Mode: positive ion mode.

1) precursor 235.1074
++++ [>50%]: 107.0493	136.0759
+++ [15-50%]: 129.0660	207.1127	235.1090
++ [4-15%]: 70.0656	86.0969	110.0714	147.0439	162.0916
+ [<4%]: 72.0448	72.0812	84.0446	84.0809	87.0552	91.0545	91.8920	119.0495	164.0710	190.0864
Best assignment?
[M+H]+ of C12H14N2O3; a weak lead is cyclo(L-Tyr-Ala), CC1NC(=O)C(Cc2ccc(O)cc2)NC1=O or something close to it. Eluted at 2.1 min.
Candidates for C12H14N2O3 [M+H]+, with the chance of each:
cyclo(L-Tyr-Ala), CC1NC(=O)C(Cc2ccc(O)cc2)NC1=O: 0.69
CC(O)C1=NC(Cc2ccc(O)cc2)C(=O)N1 (in silico): 0.03
other: 0.28
Annotated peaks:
70.0656 C4H8N+
107.0493 C7H7O+
129.0660 C5H9N2O2+
136.0759 C8H10NO+
147.0439 C9H7O2+
162.0916 C10H12NO+
207.1127 C11H15N2O2+
235.1090 C12H15N2O3+ precursor

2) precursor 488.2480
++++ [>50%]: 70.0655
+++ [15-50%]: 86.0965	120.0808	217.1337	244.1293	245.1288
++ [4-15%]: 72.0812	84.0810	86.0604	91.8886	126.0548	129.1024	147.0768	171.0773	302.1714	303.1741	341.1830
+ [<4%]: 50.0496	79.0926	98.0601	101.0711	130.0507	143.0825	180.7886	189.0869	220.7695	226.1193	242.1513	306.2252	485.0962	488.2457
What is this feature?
Small ions: 147.0768 C5H11N2O3+, 129.1024 C6H13N2O+, 120.0808 C8H10N+, 86.0965 C5H12N+, 86.0604 C4H8NO+, 72.0812 C4H10N+, 70.0655 C4H8N+. Possible markers: 120.0808 (phenylalanine immonium), 86.0965 (leucine or isoleucine immonium), 70.0655 (proline immonium). Eluted at 2.6 min.

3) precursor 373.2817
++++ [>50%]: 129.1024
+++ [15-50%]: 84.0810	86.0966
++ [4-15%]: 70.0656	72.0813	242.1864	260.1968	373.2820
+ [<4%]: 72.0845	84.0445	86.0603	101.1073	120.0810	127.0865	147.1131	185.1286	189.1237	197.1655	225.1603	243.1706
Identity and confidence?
[M+H]+ of C18H36N4O4; a weak lead is Lys-Ile-Leu, CCC(C)C(NC(=O)C(N)CCCCN)C(=O)NC(CC(C)C)C(=O)O or something close to it. Class: Polypeptides. Eluted at 3.1 min.
Annotated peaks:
70.0656 C4H8N+
72.0813 C4H10N+
84.0810 C5H10N+
86.0966 C5H12N+
129.1024 C6H13N2O+
242.1864 C12H24N3O2+
260.1968 C12H26N3O3+
373.2820 C18H37N4O4+ precursor

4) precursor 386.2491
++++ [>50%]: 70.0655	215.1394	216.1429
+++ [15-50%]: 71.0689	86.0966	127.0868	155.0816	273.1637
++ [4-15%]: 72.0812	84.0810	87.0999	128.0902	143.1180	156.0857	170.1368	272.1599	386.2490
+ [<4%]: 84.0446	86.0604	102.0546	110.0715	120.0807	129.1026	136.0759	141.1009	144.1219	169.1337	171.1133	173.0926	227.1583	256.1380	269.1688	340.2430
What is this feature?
Likely formula C18H32N4O5 ([M+H]+, ion C18H33N4O5+). What was isolated is the M+1 isotope of that ion. Eluted at 3.7 min.

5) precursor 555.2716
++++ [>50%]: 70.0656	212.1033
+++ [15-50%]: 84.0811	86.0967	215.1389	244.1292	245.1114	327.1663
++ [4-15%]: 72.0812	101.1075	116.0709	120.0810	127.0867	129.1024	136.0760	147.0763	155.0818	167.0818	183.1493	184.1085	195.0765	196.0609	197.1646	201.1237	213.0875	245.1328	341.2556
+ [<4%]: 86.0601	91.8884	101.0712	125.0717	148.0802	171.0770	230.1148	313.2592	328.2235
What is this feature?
Small ions: 167.0818 C8H11N2O2+, 155.0818 C7H11N2O2+, 147.0763 C5H11N2O3+, 136.0760 C8H10NO+, 129.1024 C6H13N2O+, 127.0867 C6H11N2O+, 120.0810 C8H10N+, 116.0709 C5H10NO2+, 86.0967 C5H12N+, 84.0811 C5H10N+, 72.0812 C4H10N+, 70.0656 C4H8N+. Possible markers: 86.0967 (leucine or isoleucine immonium), 84.0811 (lysine or pipecolate immonium), 70.0656 (proline immonium). Eluted at 4.2 min.

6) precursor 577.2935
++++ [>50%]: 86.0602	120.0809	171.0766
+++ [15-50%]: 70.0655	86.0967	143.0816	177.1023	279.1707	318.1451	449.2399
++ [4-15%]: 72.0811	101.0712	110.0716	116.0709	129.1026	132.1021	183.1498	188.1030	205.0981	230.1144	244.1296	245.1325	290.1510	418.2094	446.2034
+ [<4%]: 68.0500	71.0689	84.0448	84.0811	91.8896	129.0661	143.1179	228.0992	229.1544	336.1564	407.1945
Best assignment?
Small ions: 171.0766 C7H11N2O3+, 143.0816 C6H11N2O2+, 132.1021 C6H14NO2+, 120.0809 C8H10N+, 101.0712 C4H9N2O+, 86.0967 C5H12N+, 86.0602 C4H8NO+, 72.0811 C4H10N+, 70.0655 C4H8N+. Possible markers: 120.0809 (phenylalanine immonium), 86.0967 (leucine or isoleucine immonium), 70.0655 (proline immonium). Eluted at 5.4 min.

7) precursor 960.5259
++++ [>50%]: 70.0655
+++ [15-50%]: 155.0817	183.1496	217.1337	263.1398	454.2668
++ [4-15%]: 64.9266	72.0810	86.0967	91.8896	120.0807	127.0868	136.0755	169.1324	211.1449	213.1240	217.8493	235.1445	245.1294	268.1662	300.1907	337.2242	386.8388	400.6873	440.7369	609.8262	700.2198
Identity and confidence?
Likely formula C49H69N9O11 ([M+H]+, ion C49H70N9O11+). Eluted at 6.7 min.
Annotated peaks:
70.0655 C4H8N+
72.0810 C4H10N+
86.0967 C5H12N+
120.0807 C8H10N+
127.0868 C6H11N2O+
136.0755 C8H10NO+
155.0817 C7H11N2O2+
183.1496 C10H19N2O+
211.1449 C11H19N2O2+
213.1240 C10H17N2O3+
217.1337 C13H17N2O+
235.1445 C13H19N2O2+
245.1294 C14H17N2O2+
263.1398 C14H19N2O3+
268.1662 C13H22N3O3+
337.2242 C17H29N4O3+

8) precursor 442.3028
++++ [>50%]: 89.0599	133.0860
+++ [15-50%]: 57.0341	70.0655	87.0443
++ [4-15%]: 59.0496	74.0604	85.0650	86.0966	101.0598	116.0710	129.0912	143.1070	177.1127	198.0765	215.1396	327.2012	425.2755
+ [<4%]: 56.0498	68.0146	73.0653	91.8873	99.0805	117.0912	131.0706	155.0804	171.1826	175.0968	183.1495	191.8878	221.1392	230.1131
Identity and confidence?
Candidate ion formulas, none certain: C20H44NO9+, score 0.64. Under C20H44NO9+: peaks explained: 425.2755 C20H41O9+, 327.2012 C14H31O8+, 198.0765 C9H12NO4+, 177.1127 C8H17O4+, 143.1070 C8H15O2+, 133.0860 C6H13O3+, 129.0912 C7H13O2+, 101.0598 C5H9O2+, 89.0599 C4H9O2+, 87.0443 C4H7O2+, 85.0650 C5H9O+, 59.0496 C3H7O+, 57.0341 C3H5O+. Eluted at 7.3 min.

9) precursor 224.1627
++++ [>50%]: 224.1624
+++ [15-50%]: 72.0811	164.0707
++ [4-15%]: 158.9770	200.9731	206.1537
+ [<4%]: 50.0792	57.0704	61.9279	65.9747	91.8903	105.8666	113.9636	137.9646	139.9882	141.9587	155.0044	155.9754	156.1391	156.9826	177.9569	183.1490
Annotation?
Ion formula C11H23NNaO2+; adduct and structure open. Another ion of the same compound would help confirm this. Eluted at 7.4 min.

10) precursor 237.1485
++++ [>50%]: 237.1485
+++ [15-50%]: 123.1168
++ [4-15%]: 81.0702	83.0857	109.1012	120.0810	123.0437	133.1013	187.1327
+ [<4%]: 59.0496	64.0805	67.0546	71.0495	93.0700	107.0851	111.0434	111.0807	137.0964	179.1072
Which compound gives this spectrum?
Candidate ion formulas, none certain: C14H21O3+, score 0.83. Under C14H21O3+: main product ions: 187.1327 C10H19O3+, 179.1072 C11H15O2+, 137.0964 C9H13O+, 133.1013 C10H13+, 123.1168 C9H15+, 123.0437 C7H7O2+, 111.0807 C7H11O+, 111.0434 C6H7O2+, 109.1012 C8H13+, 107.0851 C8H11+, 93.0700 C7H9+, 83.0857 C6H11+, 81.0702 C6H9+, 71.0495 C4H7O+, 67.0546 C5H7+, 59.0496 C3H7O+. Eluted at 7.6 min.

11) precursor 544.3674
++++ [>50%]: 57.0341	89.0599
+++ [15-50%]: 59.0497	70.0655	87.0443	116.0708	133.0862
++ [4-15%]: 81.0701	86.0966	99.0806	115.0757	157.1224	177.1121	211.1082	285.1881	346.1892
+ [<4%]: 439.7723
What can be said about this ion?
Candidate ion formulas, none certain: C29H54NO6S+, score 0.68. Under C29H54NO6S+: peaks explained: 285.1881 C16H29O2S+, 157.1224 C9H17O2+, 116.0708 C5H10NO2+, 115.0757 C6H11O2+, 99.0806 C6H11O+, 87.0443 C4H7O2+, 86.0966 C5H12N+, 81.0701 C6H9+, 70.0655 C4H8N+, 59.0497 C3H7O+, 57.0341 C3H5O+. Eluted at 8.2 min.

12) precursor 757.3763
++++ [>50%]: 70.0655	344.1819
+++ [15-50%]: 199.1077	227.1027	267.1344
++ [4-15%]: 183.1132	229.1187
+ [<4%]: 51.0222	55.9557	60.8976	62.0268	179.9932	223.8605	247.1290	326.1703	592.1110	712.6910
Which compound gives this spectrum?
Candidate ion formulas, none certain: C36H57N2O15+, score 0.28. Small ions: 70.0655 C4H8N+. Possible markers: 70.0655 (proline immonium). Eluted at 9.0 min.

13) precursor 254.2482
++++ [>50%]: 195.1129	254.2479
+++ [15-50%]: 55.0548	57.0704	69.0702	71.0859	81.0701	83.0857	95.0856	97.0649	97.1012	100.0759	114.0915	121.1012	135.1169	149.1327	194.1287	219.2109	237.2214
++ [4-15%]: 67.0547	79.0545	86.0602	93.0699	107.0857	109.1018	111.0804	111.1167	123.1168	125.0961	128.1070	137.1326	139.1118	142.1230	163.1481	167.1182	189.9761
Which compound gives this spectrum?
Ion formula C16H32NO+; adduct and structure open. Eluted at 9.4 min.
Annotated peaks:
55.0548 C4H7+
57.0704 C4H9+
67.0547 C5H7+
69.0702 C5H9+
71.0859 C5H11+
79.0545 C6H7+
81.0701 C6H9+
83.0857 C6H11+
86.0602 C4H8NO+
93.0699 C7H9+
95.0856 C7H11+
97.0649 C6H9O+
97.1012 C7H13+
100.0759 C5H10NO+
107.0857 C8H11+
109.1018 C8H13+
111.0804 C7H11O+
111.1167 C8H15+
114.0915 C6H12NO+
121.1012 C9H13+
123.1168 C9H15+
125.0961 C8H13O+
128.1070 C7H14NO+
135.1169 C10H15+
137.1326 C10H17+
139.1118 C9H15O+
142.1230 C8H16NO+
219.2109 C16H27+
237.2214 C16H29O+
254.2479 C16H32NO+ precursor

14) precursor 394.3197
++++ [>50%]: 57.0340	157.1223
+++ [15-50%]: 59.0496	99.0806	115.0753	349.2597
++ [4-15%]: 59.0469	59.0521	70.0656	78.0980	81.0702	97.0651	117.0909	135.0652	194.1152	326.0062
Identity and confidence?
Small ions: 157.1223 C9H17O2+, 117.0909 C6H13O2+, 115.0753 C6H11O2+, 99.0806 C6H11O+, 97.0651 C6H9O+, 81.0702 C6H9+, 70.0656 C4H8N+, 59.0496 C3H7O+, 57.0340 C3H5O+. Eluted at 9.9 min.

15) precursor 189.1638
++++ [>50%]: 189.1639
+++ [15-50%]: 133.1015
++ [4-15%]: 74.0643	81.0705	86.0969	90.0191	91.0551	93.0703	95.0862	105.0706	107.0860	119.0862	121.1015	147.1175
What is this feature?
The ion at 95.0862 would be the monomer if this is a proton-bound dimer. Neutral losses: C3H6 to 147.1175, C4H8 to 133.1015, C5H8 to 121.1015. Small ions: 147.1175 C11H15+, 133.1015 C10H13+, 121.1015 C9H13+, 119.0862 C9H11+, 107.0860 C8H11+, 105.0706 C8H9+, 95.0862 C7H11+, 93.0703 C7H9+, 81.0705 C6H9+. Eluted at 10.1 min.

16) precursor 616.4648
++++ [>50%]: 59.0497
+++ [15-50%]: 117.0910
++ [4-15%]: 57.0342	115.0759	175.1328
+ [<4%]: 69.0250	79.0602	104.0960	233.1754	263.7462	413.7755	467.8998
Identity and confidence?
[M+NH4]+ of C30H62O11, probably PPG (10), CC(O)COC(C)COC(C)COC(C)COC(C)COC(C)COC(C)COC(C)COC(C)COC(C)CO. Eluted at 10.5 min.
Candidates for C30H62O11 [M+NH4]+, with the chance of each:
PPG (10), CC(O)COC(C)COC(C)COC(C)COC(C)COC(C)COC(C)COC(C)COC(C)COC(C)CO: 0.81
CC(O)COC(C)COC(C)COC(C)COC(C)COCC(C)OCC(C)OCC(C)OCC(C)OCC(C)O: 0.06
other: 0.13
Annotated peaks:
57.0342 C3H5O+
59.0497 C3H7O+
115.0759 C6H11O2+
117.0910 C6H13O2+
175.1328 C9H19O3+

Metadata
Source given for the study: 818|Bacteroides thetaiotaomicron
Acquired on: Q Exactive
Extract: C18 SPE, methanol-water (1:1)
Time: 72 h
Treatment: Buns extract
Medium: PSB
Method: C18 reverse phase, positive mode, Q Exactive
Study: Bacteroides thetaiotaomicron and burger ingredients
